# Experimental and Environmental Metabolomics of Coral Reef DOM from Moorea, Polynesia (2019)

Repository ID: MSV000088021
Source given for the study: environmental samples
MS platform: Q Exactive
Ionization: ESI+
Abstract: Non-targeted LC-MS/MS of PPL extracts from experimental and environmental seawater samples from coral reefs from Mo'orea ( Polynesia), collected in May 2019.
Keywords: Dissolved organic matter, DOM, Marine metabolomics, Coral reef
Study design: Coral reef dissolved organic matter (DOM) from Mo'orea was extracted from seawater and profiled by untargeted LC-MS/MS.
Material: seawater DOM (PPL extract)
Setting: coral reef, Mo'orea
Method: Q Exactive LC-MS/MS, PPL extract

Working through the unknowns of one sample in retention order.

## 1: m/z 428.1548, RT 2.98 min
393.117; I=1000 <C19H21O9+ loss of H2O + NH3>
411.131; I=616
347.114; I=583 <C18H19O7+ loss of CH7NO3>
375.108; I=565 <C19H19O8+ loss of 2 H2O + NH3>
329.102; I=362 <C18H17O6+ loss of CH9NO4>
375.146; I=352
365.125; I=347
301.108; I=274 <C17H17O5+>
329.139; I=245
393.157; I=217
357.095; I=206
319.118; I=199 <C17H19O6+>
130.159; I=199
347.150; I=199
Call: C19H26NO10+; most likely C19H22O10 as [M+NH4]+. No structure assigned.

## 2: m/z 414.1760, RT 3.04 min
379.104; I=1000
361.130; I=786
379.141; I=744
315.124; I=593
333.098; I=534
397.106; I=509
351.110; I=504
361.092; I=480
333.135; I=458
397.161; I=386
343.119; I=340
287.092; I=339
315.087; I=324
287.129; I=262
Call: The ion is C19H28NO9+. A better scan would help confirm this.

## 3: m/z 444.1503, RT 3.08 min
409.108; I=1000
391.102; I=712 <C19H19O9+ loss of 2 H2O + NH3>
363.108; I=611 <C18H19O8+ loss of CH7NO3>
391.140; I=599
345.096; I=506 <C18H17O7+ loss of CH9NO4>
345.134; I=439
427.121; I=437
381.116; I=416
373.129; I=391
409.155; I=348
363.145; I=333
317.102; I=329 <C17H17O6+>
373.091; I=301
327.123; I=276
Call: C19H26NO11+; most likely C19H22O11 as [M+NH4]+. No structure assigned.

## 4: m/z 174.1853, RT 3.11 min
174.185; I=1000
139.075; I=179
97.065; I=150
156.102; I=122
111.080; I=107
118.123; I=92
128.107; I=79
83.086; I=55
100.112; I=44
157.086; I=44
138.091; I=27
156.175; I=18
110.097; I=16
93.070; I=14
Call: The ion is C10H24NO+.

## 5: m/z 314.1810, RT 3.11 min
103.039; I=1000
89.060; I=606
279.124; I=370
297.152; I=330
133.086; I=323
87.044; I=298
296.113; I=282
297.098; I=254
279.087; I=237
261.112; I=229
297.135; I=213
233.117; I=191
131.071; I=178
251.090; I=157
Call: Tentative composition C12H28NO8+.

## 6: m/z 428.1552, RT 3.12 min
393.119; I=1000 <C19H21O9+ loss of H2O + NH3>
375.108; I=622 <C19H19O8+ loss of 2 H2O + NH3>
347.113; I=609 <C18H19O7+ loss of CH7NO3>
411.127; I=544
365.125; I=407
329.102; I=348 <C18H17O6+ loss of CH9NO4>
393.157; I=323
375.146; I=303
301.108; I=302 <C17H17O5+>
329.140; I=247
283.097; I=239 <C17H15O4+>
311.129; I=234
357.095; I=230
273.113; I=227 <C16H17O4+>
Call: C19H26NO10+; most likely C19H22O10 as [M+NH4]+. No structure assigned.

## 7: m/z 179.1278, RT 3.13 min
89.060; I=1000 <C4H9O2+ loss of C4H10O2>
117.091; I=730 <C6H13O2+ loss of C2H6O2>
133.065; I=296
133.101; I=230
105.070; I=196
161.096; I=176
137.096; I=149
119.086; I=145
151.076; I=145
133.086; I=144 <C6H13O3+ loss of C2H6O>
137.071; I=121
137.060; I=120
121.065; I=107
161.060; I=107
Call: Tentatively 2-[2-(2-Ethoxyethoxy)ethoxy]ethanol, CCOCCOCCOCCO or a related isomer (C8H18O4, [M+H]+). Likely class: Organooxygen compounds.
Possible structures for C8H18O4 [M+H]+ (probability): 2-[2-(2-Ethoxyethoxy)ethoxy]ethanol, CCOCCOCCOCCO: 27%; other: 73%

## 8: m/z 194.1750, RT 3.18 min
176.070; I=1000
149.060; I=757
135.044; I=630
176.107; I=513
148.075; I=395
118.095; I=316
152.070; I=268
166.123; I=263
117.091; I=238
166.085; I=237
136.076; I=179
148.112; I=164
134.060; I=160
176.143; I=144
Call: No annotation.

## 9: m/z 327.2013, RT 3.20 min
89.060; I=1000 <C4H9O2+>
133.086; I=534 <C6H13O3+>
327.200; I=218 <C14H31O8+ precursor>
310.130; I=188
98.984; I=149
177.113; I=112 <C8H17O4+>
309.144; I=100
292.120; I=86
309.108; I=82
282.133; I=55
264.123; I=54
291.125; I=52
263.090; I=48
189.091; I=47
Call: Tentatively heptaethylene glycol, OCCOCCOCCOCCOCCOCCOCCO or a related isomer (C14H30O8, [M+H]+).
Possible structures for C14H30O8 [M+H]+ (probability): heptaethylene glycol, OCCOCCOCCOCCOCCOCCOCCO: 13%; other: 87%

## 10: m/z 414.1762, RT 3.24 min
379.140; I=1000
379.102; I=927
361.129; I=882 <C19H21O7+ loss of 2 H2O + NH3>
351.108; I=604 <C17H19O8+ loss of C2H9NO>
333.097; I=566 <C17H17O7+ loss of C2H11NO2>
315.123; I=560 <C18H19O5+ loss of CH9NO4>
333.134; I=527 <C18H21O6+ loss of CH7NO3>
397.114; I=515
361.091; I=466
397.152; I=446
343.118; I=420 <C19H19O6+ loss of H9NO3>
315.086; I=369 <C17H15O6+ loss of C2H13NO3>
287.128; I=303 <C17H19O4+>
287.091; I=297 <C16H15O5+>
Call: C19H28NO9+; most likely C19H24O9 as [M+NH4]+. No structure assigned.

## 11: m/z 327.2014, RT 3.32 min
89.060; I=1000 <C4H9O2+>
133.086; I=553 <C6H13O3+>
327.201; I=120 <C14H31O8+ precursor>
177.113; I=101 <C8H17O4+>
310.127; I=81
98.984; I=52
309.144; I=48
292.119; I=42
87.044; I=31
203.107; I=22
309.097; I=21
245.117; I=21
264.123; I=21
239.150; I=20
Call: Tentatively heptaethylene glycol, OCCOCCOCCOCCOCCOCCOCCO or a related isomer (C14H30O8, [M+H]+).
Possible structures for C14H30O8 [M+H]+ (probability): heptaethylene glycol, OCCOCCOCCOCCOCCOCCOCCO: 14%; other: 86%

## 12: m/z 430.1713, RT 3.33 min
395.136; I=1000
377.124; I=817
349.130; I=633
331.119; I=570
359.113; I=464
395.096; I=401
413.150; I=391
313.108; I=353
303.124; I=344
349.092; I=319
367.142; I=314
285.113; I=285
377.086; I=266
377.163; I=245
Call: C19H28NO10+; most likely C19H24O10 as [M+NH4]+. No structure assigned.

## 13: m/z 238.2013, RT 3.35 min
117.091; I=1000 <C6H13O2+>
193.144; I=864 <C9H21O4+ loss of C2H7N>
220.097; I=202
115.076; I=138 <C6H11O2+>
220.133; I=126
175.133; I=112 <C9H19O3+ loss of C2H9NO>
101.060; I=106 <C5H9O2+>
206.118; I=94
103.075; I=91 <C5H11O2+>
192.101; I=89
238.201; I=86 <C11H28NO4+ precursor>
145.050; I=83
87.044; I=68 <C4H7O2+>
206.081; I=52
Call: C11H28NO4+; most likely C11H24O4 as [M+NH4]+. No structure assigned.

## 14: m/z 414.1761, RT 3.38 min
379.140; I=1000
361.129; I=842 <C19H21O7+ loss of 2 H2O + NH3>
379.102; I=828
333.134; I=571 <C18H21O6+ loss of CH7NO3>
315.123; I=567 <C18H19O5+ loss of CH9NO4>
333.097; I=467 <C17H17O7+ loss of C2H11NO2>
351.108; I=456 <C17H19O8+ loss of C2H9NO>
397.159; I=441
397.114; I=437
361.091; I=401
343.118; I=384 <C19H19O6+ loss of H9NO3>
287.128; I=341 <C17H19O4+>
315.087; I=263 <C17H15O6+ loss of C2H13NO3>
269.118; I=263 <C17H17O3+>
Call: C19H28NO9+; most likely C19H24O9 as [M+NH4]+. No structure assigned.

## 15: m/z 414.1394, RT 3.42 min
379.140; I=1000
361.129; I=786
379.102; I=752 <C18H19O9+ loss of H2O + NH3>
315.123; I=585
333.134; I=567
333.097; I=495 <C17H17O7+ loss of CH7NO3>
397.151; I=493
361.091; I=467 <C18H17O8+ loss of 2 H2O + NH3>
351.108; I=428 <C17H19O8+ loss of CH5NO2>
397.113; I=402 <C18H21O10+ loss of NH3>
343.118; I=354
287.128; I=293 <C17H19O4+>
351.145; I=262
315.086; I=260 <C17H15O6+ loss of CH9NO4>
Call: The ion is C18H24NO10+.

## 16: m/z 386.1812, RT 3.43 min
351.108; I=1000
333.134; I=765 <C18H21O6+ loss of 2 H2O + NH3>
351.145; I=690 <C18H23O7+ loss of H2O + NH3>
369.119; I=651
305.102; I=621 <C16H17O6+ loss of C2H11NO2>
333.097; I=589
305.139; I=489 <C17H21O5+ loss of CH7NO3>
87.044; I=488 <C4H7O2+>
323.113; I=483 <C16H19O7+ loss of C2H9NO>
287.128; I=415 <C17H19O4+ loss of CH9NO4>
287.092; I=351 <C16H15O5+ loss of C2H13NO3>
259.097; I=329 <C15H15O4+>
315.123; I=318 <C18H19O5+ loss of H9NO3>
369.156; I=254
Call: C18H28NO8+; most likely C18H24O8 as [M+NH4]+. No structure assigned.

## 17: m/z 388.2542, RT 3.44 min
89.060; I=1000 <C4H9O2+>
133.086; I=696 <C6H13O3+>
371.228; I=296 <C16H35O9+ loss of NH3>
177.112; I=181 <C8H17O4+>
353.123; I=67
335.112; I=46
87.044; I=44 <C4H7O2+>
307.118; I=39
289.107; I=35
283.175; I=32
327.202; I=30
221.138; I=26
317.102; I=25
325.128; I=24
Call: [M+NH4]+ of C16H34O9, probably Octaethylene glycol, OCCOCCOCCOCCOCCOCCOCCOCCO. Likely class: Organooxygen compounds.
Possible structures for C16H34O9 [M+NH4]+ (probability): Octaethylene glycol, OCCOCCOCCOCCOCCOCCOCCOCCO: 89%; other: 11%

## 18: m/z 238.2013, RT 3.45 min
117.091; I=1000 <C6H13O2+>
193.144; I=870 <C9H21O4+ loss of C2H7N>
115.075; I=154 <C6H11O2+>
175.133; I=141 <C9H19O3+ loss of C2H9NO>
238.201; I=94 <C11H28NO4+ precursor>
220.096; I=68
192.101; I=48
206.117; I=40
99.080; I=40 <C6H11O+>
220.132; I=39
87.044; I=34
97.065; I=32
221.056; I=25
135.102; I=22
Call: C11H28NO4+; most likely C11H24O4 as [M+NH4]+. No structure assigned.

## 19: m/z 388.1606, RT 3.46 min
89.060; I=1000 <C4H9O2+>
133.086; I=723 <C6H13O3+>
371.228; I=310
177.112; I=193 <C8H17O4+>
353.123; I=46 <C17H21O8+ loss of H2O + NH3>
87.044; I=45 <C4H7O2+>
335.112; I=39
283.175; I=36
327.202; I=31
307.117; I=29
289.107; I=27
221.138; I=25
371.133; I=19
353.086; I=18
Call: C17H26NO9+; most likely C17H22O9 as [M+NH4]+. No structure assigned.

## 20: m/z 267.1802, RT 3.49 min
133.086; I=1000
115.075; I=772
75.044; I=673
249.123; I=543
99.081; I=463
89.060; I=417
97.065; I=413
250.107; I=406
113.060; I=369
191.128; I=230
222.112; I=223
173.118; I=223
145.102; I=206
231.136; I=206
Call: Ranked ion formulas (unconfirmed): C12H27O6+ 0.61. The first would be C12H26O6 as [M+H]+. Assuming C12H27O6+: assigned ions: 191.128 C9H19O4+, 173.118 C9H17O3+, 145.102 C11H13+, 133.086 C6H13O3+, 115.075 C6H11O2+, 113.060 C6H9O2+, 99.081 C6H11O+, 97.065 C6H9O+, 89.060 C4H9O2+, 75.044 C3H7O2+.

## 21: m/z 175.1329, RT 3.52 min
101.060; I=1000 <C5H9O2+ loss of C4H10O>
117.091; I=152 <C6H13O2+ loss of C3H6O>
97.065; I=138 <C6H9O+ loss of C3H10O2>
115.076; I=137 <C6H11O2+ loss of C3H8O>
75.044; I=65 <C3H7O2+>
156.998; I=56
86.097; I=53
147.081; I=45
119.085; I=42
81.070; I=36
129.070; I=29
79.054; I=26
93.070; I=25
95.086; I=25
Call: C9H19O3+; most likely C9H18O3 as [M+H]+. No structure assigned.

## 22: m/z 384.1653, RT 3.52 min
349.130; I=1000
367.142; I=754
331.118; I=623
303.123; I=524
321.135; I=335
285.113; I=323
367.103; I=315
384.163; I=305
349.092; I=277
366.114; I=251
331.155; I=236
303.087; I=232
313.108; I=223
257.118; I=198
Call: C18H26NO8+; most likely C18H22O8 as [M+NH4]+. No structure assigned.

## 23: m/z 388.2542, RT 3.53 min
89.060; I=1000 <C4H9O2+>
133.086; I=716 <C6H13O3+>
371.228; I=289 <C16H35O9+ loss of NH3>
177.112; I=193 <C8H17O4+>
353.123; I=48
87.044; I=44 <C4H7O2+>
335.113; I=40
283.175; I=39
327.202; I=33
307.118; I=31
289.107; I=27
221.138; I=26
371.133; I=19
107.070; I=19
Call: [M+NH4]+ of C16H34O9, probably Octaethylene glycol, OCCOCCOCCOCCOCCOCCOCCOCCO.
Possible structures for C16H34O9 [M+NH4]+ (probability): Octaethylene glycol, OCCOCCOCCOCCOCCOCCOCCOCCO: 90%; other: 10%

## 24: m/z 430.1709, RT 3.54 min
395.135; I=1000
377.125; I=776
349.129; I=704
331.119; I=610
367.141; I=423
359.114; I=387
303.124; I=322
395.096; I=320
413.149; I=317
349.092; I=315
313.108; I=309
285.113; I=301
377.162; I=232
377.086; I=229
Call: C19H28NO10+; most likely C19H24O10 as [M+NH4]+. No structure assigned.

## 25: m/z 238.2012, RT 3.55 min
193.144; I=1000 <C9H21O4+ loss of C2H7N>
117.091; I=931 <C6H13O2+>
115.075; I=177 <C6H11O2+>
238.201; I=85 <C11H28NO4+ precursor>
175.133; I=83 <C9H19O3+ loss of C2H9NO>
135.102; I=55 <C6H15O3+>
220.133; I=46
220.096; I=44
99.080; I=39
97.065; I=35
107.070; I=34
192.101; I=29
121.065; I=26
87.044; I=18
Call: Tentative composition C11H28NO4+. Likely class: Organooxygen compounds.
Possible structures for C11H24O4 [M+NH4]+ (probability): 1-[1-(1-ethoxypropan-2-yloxy)propan-2-yloxy]propan-2-ol, CCOCC(C)OCC(C)OCC(C)O: 13%; 3-[3-(3-ethoxypropoxy)propoxy]propan-1-ol, CCOCCCOCCCOCCCO: 5%; other: 82%

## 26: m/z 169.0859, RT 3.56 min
107.086; I=1000 <C8H11+ loss of CH2O3>
111.044; I=329 <C6H7O2+ loss of C3H6O>
151.112; I=304
109.065; I=272 <C7H9O+ loss of C2H4O2>
169.084; I=199 <C9H13O3+ precursor>
123.080; I=198 <C8H11O+ loss of CH2O2>
127.075; I=160 <C7H11O2+ loss of C2H2O>
151.076; I=118 <C9H11O2+ loss of H2O>
81.070; I=111 <C6H9+ loss of C3H4O3>
141.091; I=101 <C8H13O2+ loss of CO>
109.101; I=80
93.070; I=60 <C7H9+ loss of C2H4O3>
95.086; I=54 <C7H11+ loss of C2H2O3>
123.117; I=49
Call: C9H13O3+; most likely C9H12O3 as [M+H]+. No structure assigned.

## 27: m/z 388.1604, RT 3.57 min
89.060; I=1000 <C4H9O2+>
133.086; I=710 <C6H13O3+>
371.228; I=302
177.112; I=192 <C8H17O4+>
353.123; I=52 <C17H21O8+ loss of H2O + NH3>
87.044; I=47 <C4H7O2+>
283.175; I=39
335.112; I=34
307.117; I=33
327.201; I=32
221.138; I=29
289.107; I=25
371.132; I=19
239.149; I=18
Call: C17H26NO9+; most likely C17H22O9 as [M+NH4]+. No structure assigned.

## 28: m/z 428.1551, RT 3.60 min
393.119; I=1000 <C19H21O9+ loss of H2O + NH3>
347.113; I=702 <C18H19O7+ loss of CH7NO3>
411.125; I=661
375.107; I=635 <C19H19O8+ loss of 2 H2O + NH3>
375.146; I=572
393.157; I=567
329.102; I=506 <C18H17O6+ loss of CH9NO4>
365.124; I=494 <C18H21O8+ loss of CH5NO2>
329.139; I=404
347.150; I=391
301.108; I=349 <C17H17O5+>
357.134; I=339
319.118; I=267 <C17H19O6+>
301.144; I=253 <C18H21O4+>
Call: C19H26NO10+; most likely C19H22O10 as [M+NH4]+. No structure assigned.

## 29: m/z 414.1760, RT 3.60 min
379.140; I=1000
361.129; I=816 <C19H21O7+ loss of 2 H2O + NH3>
379.102; I=642
333.134; I=617 <C18H21O6+ loss of CH7NO3>
315.123; I=604 <C18H19O5+ loss of CH9NO4>
397.151; I=488 <C19H25O9+ loss of NH3>
333.097; I=434 <C17H17O7+ loss of C2H11NO2>
397.113; I=388
343.118; I=377 <C19H19O6+ loss of H9NO3>
287.128; I=354 <C17H19O4+>
351.108; I=352 <C17H19O8+ loss of C2H9NO>
361.091; I=322
351.146; I=290
315.087; I=238 <C17H15O6+ loss of C2H13NO3>
Call: C19H28NO9+; most likely C19H24O9 as [M+NH4]+. No structure assigned.
